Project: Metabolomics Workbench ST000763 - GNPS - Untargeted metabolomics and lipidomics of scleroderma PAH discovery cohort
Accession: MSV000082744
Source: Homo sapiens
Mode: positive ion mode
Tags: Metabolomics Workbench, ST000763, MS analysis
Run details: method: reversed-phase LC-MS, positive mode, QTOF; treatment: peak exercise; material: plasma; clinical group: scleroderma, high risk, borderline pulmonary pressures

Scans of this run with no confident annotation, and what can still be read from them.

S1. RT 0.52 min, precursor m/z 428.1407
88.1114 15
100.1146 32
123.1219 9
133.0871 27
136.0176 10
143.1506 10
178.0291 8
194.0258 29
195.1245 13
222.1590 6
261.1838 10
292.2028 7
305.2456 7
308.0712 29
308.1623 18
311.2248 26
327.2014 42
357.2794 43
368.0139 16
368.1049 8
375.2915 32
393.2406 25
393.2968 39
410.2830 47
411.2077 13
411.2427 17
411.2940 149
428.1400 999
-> By mass alone: 133.0871 C6H13O3+, 88.1114 C5H14N+.

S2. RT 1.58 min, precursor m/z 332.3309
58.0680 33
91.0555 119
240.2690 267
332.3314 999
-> [M]+ of C23H42N; probably Benzyl-dimethyl-tetradecylammonium, CCCCCCCCCCCCCC[N+](C)(C)Cc1ccccc1 or a near isomer. Likely class: Benzene and substituted derivatives. A better scan would help confirm this.
Possible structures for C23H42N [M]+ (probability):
- Benzyl-dimethyl-tetradecylammonium, CCCCCCCCCCCCCC[N+](C)(C)Cc1ccccc1 0.87
- something else 0.13

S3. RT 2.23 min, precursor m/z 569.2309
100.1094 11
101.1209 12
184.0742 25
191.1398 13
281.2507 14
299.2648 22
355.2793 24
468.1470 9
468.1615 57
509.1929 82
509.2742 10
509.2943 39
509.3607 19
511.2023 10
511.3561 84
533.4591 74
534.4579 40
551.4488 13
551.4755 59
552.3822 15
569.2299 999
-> Best ion formula, uncertain: C33H38KO6+. This ion alone may not settle the call.

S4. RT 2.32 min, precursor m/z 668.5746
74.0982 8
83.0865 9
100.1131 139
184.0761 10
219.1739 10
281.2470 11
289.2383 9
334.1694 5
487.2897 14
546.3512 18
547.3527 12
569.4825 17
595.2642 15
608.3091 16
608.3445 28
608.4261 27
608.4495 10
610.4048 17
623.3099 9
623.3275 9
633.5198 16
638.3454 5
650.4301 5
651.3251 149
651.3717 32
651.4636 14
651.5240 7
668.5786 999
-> By mass alone: 100.1131 C6H14N+, 83.0865 C6H11+.

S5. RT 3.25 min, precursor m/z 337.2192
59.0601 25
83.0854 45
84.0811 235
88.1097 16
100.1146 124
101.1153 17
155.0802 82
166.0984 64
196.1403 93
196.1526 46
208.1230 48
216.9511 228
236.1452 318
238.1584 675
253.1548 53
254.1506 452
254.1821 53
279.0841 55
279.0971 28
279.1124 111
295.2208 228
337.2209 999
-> By mass alone: 84.0811 C5H10N+, 83.0854 C6H11+.

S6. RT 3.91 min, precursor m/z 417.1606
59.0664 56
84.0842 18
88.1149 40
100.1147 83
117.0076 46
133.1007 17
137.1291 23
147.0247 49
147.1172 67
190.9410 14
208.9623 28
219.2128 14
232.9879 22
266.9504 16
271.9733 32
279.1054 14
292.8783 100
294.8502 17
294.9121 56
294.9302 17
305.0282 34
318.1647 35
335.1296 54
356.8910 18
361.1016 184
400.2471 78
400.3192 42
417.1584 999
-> By mass alone: 147.1172 C11H15+, 133.1007 C10H13+.

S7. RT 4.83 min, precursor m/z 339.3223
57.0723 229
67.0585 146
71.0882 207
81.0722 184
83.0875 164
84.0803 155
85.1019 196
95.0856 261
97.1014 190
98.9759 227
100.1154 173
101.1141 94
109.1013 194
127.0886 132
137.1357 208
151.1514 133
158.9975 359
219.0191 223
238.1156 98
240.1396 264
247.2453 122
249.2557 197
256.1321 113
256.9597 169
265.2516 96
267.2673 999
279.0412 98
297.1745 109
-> By mass alone: 109.1013 C8H13+, 97.1014 C7H13+, 95.0856 C7H11+, 85.1019 C6H13+, 84.0803 C5H10N+.

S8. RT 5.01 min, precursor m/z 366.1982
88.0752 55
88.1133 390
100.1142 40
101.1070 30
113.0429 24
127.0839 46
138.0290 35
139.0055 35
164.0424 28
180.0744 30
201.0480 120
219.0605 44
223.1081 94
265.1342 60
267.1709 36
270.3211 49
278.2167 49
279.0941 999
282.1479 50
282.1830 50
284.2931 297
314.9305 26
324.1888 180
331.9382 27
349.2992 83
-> Losses from the precursor: C2H2O to 324.1888. By mass alone: 88.0752 C4H10NO+.

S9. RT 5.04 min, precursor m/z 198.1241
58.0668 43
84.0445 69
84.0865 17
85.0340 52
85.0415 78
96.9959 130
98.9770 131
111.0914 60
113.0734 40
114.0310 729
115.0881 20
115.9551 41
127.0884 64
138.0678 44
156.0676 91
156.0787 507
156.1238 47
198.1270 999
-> Losses from the precursor: C3H6 to 156.0787. By mass alone: 111.0914 C6H11N2+, 84.0445 C4H6NO+.

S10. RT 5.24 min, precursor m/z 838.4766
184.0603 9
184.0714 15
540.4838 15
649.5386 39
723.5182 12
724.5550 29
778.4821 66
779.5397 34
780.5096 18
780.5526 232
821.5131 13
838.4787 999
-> Best ion formula, uncertain: C48H69KN3O7+. This ion alone may not settle the call.

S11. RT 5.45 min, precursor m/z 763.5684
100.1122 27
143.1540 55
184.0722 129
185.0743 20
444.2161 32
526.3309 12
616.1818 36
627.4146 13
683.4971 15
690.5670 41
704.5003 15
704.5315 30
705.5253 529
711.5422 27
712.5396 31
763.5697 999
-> By mass alone: 143.1540 C8H19N2+, 100.1122 C6H14N+.

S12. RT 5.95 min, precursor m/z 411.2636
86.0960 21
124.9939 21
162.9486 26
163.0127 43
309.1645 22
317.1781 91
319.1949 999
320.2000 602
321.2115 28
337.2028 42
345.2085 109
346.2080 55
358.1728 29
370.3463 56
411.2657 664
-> Losses from the precursor: C3H9NO2 to 320.2000. Candidate ion formulas, none certain: C25H35N2O3+, score 0.33.

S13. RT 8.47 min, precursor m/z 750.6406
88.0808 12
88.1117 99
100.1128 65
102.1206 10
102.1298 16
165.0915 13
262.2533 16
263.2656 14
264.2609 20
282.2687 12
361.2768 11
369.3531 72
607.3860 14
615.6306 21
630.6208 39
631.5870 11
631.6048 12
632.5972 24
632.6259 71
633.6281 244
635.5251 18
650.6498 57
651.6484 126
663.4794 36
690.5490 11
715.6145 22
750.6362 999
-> By mass alone: 100.1128 C6H14N+, 88.1117 C5H14N+.

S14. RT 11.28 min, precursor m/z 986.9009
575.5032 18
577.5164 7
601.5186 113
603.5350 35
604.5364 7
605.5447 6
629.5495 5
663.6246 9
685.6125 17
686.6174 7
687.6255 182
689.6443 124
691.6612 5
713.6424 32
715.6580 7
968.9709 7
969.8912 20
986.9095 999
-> Best ion formula, uncertain: C63H118NO6+. The selected precursor is its M+2 isotope peak.

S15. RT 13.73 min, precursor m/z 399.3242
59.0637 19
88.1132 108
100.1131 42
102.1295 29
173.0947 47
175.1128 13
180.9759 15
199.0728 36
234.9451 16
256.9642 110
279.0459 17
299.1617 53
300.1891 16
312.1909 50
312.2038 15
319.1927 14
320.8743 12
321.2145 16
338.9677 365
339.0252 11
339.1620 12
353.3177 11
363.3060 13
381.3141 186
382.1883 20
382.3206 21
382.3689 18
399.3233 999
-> Losses from the precursor: H2O to 381.3141. By mass alone: 100.1131 C6H14N+, 88.1132 C5H14N+.

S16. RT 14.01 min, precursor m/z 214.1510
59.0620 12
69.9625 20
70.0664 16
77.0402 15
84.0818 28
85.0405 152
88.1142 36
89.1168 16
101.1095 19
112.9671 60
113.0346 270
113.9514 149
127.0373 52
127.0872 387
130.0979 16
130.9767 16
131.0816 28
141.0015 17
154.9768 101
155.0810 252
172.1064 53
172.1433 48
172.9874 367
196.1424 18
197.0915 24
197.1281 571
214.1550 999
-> No confident match or formula.

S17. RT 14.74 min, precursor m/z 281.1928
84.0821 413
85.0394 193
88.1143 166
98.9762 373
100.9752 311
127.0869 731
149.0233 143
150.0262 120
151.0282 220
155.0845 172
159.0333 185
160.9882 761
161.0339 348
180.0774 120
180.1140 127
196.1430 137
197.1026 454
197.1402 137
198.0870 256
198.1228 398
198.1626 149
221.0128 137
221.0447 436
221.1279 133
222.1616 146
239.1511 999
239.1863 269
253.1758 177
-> By mass alone: 85.0394 C3H5N2O+.
